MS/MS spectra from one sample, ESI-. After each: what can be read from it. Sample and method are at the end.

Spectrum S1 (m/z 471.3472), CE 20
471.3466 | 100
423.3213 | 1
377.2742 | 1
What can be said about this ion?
Ion formula probably C30H47O4-. This scan alone may not settle the call. RT = 108 s

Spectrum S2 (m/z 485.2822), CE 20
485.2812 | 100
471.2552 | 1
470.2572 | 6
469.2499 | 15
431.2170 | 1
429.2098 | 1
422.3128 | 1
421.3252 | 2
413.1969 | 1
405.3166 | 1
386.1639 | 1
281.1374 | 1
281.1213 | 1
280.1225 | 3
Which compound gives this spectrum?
[M-H]- of C29H43O4P; best candidate, uncertain: CC(C)(C)c1cc2c(c(C(C)(C)C)c1)OP(=O)(O)Oc1c(cc(C(C)(C)C)cc1C(C)(C)C)C2. This scan alone may not settle the call. RT = 108 s.
Ranked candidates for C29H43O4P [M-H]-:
CC(C)(C)c1cc2c(c(C(C)(C)C)c1)OP(=O)(O)Oc1c(cc(C(C)(C)C)cc1C(C)(C)C)C2 58%
something else 42%
Fragment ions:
485.2812 = precursor
469.2499 = C28H38O4P-
405.3166 = C29H41O-

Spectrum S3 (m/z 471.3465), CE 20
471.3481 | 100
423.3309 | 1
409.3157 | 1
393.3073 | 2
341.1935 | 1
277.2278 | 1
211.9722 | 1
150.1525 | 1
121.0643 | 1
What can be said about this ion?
Ion formula probably C30H47O4-. This scan alone may not settle the call. RT = 109 s

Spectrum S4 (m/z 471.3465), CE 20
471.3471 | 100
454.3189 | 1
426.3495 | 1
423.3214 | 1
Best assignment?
Ion formula probably C30H47O4-. This scan alone may not settle the call. RT = 109 s

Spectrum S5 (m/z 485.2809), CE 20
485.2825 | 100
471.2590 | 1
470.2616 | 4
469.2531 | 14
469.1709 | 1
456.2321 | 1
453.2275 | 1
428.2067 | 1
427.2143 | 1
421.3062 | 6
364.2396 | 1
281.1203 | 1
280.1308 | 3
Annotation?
[M-H]- of C29H43O4P; best candidate, uncertain: CC(C)(C)c1cc2c(c(C(C)(C)C)c1)OP(=O)(O)Oc1c(cc(C(C)(C)C)cc1C(C)(C)C)C2. This scan alone may not settle the call. RT = 109 s.
Ranked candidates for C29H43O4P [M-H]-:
CC(C)(C)c1cc2c(c(C(C)(C)C)c1)OP(=O)(O)Oc1c(cc(C(C)(C)C)cc1C(C)(C)C)C2 58%
something else 42%
Fragment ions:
485.2825 = precursor
469.2531 = C28H38O4P-

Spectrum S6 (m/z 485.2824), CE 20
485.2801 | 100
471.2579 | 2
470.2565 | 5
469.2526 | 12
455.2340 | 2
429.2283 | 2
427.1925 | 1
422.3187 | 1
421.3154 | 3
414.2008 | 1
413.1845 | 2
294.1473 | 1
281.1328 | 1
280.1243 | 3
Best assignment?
[M-H]- of C29H43O4P; best candidate, uncertain: CC(C)(C)c1cc2c(c(C(C)(C)C)c1)OP(=O)(O)Oc1c(cc(C(C)(C)C)cc1C(C)(C)C)C2. This scan alone may not settle the call. RT = 110 s.
Ranked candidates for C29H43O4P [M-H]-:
CC(C)(C)c1cc2c(c(C(C)(C)C)c1)OP(=O)(O)Oc1c(cc(C(C)(C)C)cc1C(C)(C)C)C2 58%
something else 42%
Fragment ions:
485.2801 = precursor
469.2526 = C28H38O4P-
455.2340 = C27H36O4P-
413.1845 = C24H30O4P-
281.1328 = C15H22O3P-

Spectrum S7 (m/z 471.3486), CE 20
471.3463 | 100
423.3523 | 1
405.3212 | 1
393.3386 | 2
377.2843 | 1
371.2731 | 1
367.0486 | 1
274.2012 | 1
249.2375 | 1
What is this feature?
The ion is C30H47O4-. This scan alone may not settle the call. RT = 110 s

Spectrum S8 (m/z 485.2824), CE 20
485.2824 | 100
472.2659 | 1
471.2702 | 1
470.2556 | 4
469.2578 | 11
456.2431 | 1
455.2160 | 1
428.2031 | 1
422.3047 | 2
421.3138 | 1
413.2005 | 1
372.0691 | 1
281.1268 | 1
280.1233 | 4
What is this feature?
Ion formula probably C29H42O4P-. This scan alone may not settle the call. RT = 110 s

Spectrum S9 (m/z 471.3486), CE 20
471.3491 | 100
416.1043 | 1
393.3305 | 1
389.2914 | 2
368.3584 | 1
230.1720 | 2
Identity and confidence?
The ion is C30H47O4-. This scan alone may not settle the call. RT = 110 s

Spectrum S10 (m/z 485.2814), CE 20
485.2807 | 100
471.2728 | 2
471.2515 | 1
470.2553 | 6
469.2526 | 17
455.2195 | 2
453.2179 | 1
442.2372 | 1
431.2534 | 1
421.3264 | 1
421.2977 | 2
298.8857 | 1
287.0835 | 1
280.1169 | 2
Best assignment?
[M-H]- of C29H43O4P; best candidate, uncertain: CC(C)(C)c1cc2c(c(C(C)(C)C)c1)OP(=O)(O)Oc1c(cc(C(C)(C)C)cc1C(C)(C)C)C2. This scan alone may not settle the call. RT = 111 s.
Ranked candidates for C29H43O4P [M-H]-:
CC(C)(C)c1cc2c(c(C(C)(C)C)c1)OP(=O)(O)Oc1c(cc(C(C)(C)C)cc1C(C)(C)C)C2 58%
something else 42%
Fragment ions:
485.2807 = precursor
469.2526 = C28H38O4P-
287.0835 = C16H16O3P-

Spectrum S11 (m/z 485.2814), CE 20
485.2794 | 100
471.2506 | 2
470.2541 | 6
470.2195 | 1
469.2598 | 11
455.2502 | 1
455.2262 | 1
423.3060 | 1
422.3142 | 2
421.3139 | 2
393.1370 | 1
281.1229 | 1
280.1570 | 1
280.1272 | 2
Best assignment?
Ion formula probably C29H42O4P-. This scan alone may not settle the call. RT = 111 s

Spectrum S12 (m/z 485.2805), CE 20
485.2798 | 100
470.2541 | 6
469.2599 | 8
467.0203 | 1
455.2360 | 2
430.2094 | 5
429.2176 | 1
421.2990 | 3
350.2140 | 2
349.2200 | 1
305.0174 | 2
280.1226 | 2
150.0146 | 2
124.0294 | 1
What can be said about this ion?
Ion formula probably C29H42O4P-. This scan alone may not settle the call. RT = 111 s

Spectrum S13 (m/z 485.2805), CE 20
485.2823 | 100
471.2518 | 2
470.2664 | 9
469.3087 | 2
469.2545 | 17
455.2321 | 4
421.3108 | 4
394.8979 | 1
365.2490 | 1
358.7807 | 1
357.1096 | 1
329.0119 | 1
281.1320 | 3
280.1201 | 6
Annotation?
[M-H]- of C29H43O4P; best candidate, uncertain: CC(C)(C)c1cc2c(c(C(C)(C)C)c1)OP(=O)(O)Oc1c(cc(C(C)(C)C)cc1C(C)(C)C)C2. This scan alone may not settle the call. RT = 111 s.
Ranked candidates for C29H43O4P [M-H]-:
CC(C)(C)c1cc2c(c(C(C)(C)C)c1)OP(=O)(O)Oc1c(cc(C(C)(C)C)cc1C(C)(C)C)C2 58%
something else 42%
Fragment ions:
485.2823 = precursor
469.2545 = C28H38O4P-
455.2321 = C27H36O4P-
281.1320 = C15H22O3P-

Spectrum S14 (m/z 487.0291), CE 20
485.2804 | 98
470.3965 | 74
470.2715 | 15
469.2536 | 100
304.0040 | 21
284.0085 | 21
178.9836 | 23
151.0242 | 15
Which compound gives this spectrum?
Ion formula probably C21H10ClF6N2O3-. RT = 112 s

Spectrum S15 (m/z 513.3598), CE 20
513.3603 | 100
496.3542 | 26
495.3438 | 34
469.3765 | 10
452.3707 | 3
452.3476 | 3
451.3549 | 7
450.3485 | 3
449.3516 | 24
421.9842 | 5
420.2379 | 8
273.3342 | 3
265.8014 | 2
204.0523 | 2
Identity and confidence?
[M-H]- of C32H50O5; best candidate, uncertain: 3-O-Acetyl-16alpha-hydroxytrametenolic acid, CC(=O)OC1CCC2(C)C3=C(CCC2C1(C)C)C1(C)CC(O)C(C(CCC=C(C)C)C(=O)O)C1(C)CC3. This scan alone may not settle the call. RT = 130 s.
Ranked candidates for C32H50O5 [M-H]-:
3-O-Acetyl-16alpha-hydroxytrametenolic acid, CC(=O)OC1CCC2(C)C3=C(CCC2C1(C)C)C1(C)CC(O)C(C(CCC=C(C)C)C(=O)O)C1(C)CC3 53%
CC(=O)OC1CCC2(C)C(CCC3(C)C2CC=C2C4C(C(=O)O)(CCC(C)C4(C)O)CCC23C)C1(C)C 11%
something else 36%
Fragment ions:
513.3603 = precursor
495.3438 = C32H47O4-

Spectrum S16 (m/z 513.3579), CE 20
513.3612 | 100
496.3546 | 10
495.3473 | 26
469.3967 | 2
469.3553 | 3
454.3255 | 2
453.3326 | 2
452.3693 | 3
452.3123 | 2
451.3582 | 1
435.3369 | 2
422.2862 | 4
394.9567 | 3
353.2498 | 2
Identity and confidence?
Ion formula probably C32H49O5-. RT = 131 s.
Fragment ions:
513.3612 = precursor
495.3473 = C32H47O4-
453.3326 = C30H45O3-
451.3582 = C31H47O2-
353.2498 = C24H33O2-

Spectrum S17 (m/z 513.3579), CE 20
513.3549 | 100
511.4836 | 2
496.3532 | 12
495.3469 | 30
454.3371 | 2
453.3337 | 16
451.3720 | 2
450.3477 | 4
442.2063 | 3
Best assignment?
Ion formula probably C32H49O5-. RT = 132 s.
Fragment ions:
513.3549 = precursor
495.3469 = C32H47O4-
453.3337 = C30H45O3-

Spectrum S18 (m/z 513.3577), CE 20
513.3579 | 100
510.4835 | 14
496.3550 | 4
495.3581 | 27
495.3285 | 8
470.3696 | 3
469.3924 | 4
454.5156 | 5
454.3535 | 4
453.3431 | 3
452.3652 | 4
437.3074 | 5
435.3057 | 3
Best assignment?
Ion formula probably C32H49O5-. RT = 132 s

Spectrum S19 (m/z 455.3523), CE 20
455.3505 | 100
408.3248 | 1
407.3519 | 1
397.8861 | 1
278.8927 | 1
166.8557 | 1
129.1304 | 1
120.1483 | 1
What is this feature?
Ion formula probably C30H47O3-. RT = 139 s

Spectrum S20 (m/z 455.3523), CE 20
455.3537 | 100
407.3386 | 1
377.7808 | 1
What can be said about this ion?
The ion is C30H47O3-. This scan alone may not settle the call. RT = 140 s

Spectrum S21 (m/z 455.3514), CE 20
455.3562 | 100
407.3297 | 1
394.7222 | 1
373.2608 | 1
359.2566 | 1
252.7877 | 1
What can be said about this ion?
Ion formula probably C30H47O3-. RT = 140 s.
Fragment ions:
455.3562 = precursor
407.3297 = C29H43O-
359.2566 = C23H35O3-

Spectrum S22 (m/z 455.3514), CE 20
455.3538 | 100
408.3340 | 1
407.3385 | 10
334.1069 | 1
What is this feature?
The ion is C30H47O3-. This scan alone may not settle the call. RT = 140 s

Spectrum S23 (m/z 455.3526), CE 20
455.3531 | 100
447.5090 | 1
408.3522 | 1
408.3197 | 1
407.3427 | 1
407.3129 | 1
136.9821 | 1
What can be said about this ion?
Ion formula probably C30H47O3-. This scan alone may not settle the call. RT = 141 s

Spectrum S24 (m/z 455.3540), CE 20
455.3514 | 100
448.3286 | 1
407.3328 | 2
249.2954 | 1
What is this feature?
Ion formula probably C30H47O3-. RT = 141 s.
Fragment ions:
455.3514 = precursor
407.3328 = C29H43O-

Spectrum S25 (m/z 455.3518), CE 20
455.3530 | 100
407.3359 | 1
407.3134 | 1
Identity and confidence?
The ion is C30H47O3-. This scan alone may not settle the call. RT = 142 s

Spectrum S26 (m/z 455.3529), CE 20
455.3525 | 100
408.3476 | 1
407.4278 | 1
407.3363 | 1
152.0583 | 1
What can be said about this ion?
The ion is C30H47O3-. This scan alone may not settle the call. RT = 142 s

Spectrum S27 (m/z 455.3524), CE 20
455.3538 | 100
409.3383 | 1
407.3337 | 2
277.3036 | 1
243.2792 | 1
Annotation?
The ion is C30H47O3-. RT = 143 s

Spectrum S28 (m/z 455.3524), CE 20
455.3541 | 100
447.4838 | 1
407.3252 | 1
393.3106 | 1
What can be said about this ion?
Ion formula probably C30H47O3-. RT = 143 s

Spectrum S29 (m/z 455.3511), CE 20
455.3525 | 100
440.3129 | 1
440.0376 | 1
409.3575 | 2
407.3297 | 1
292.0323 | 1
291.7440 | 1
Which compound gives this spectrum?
Ion formula probably C30H47O3-. This scan alone may not settle the call. RT = 144 s

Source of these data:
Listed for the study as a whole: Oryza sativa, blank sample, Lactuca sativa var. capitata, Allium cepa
Instrument: Waters Xevo G2 Q-Tof
Sample: tissue: calyx; organism: Fragaria x ananassa
Data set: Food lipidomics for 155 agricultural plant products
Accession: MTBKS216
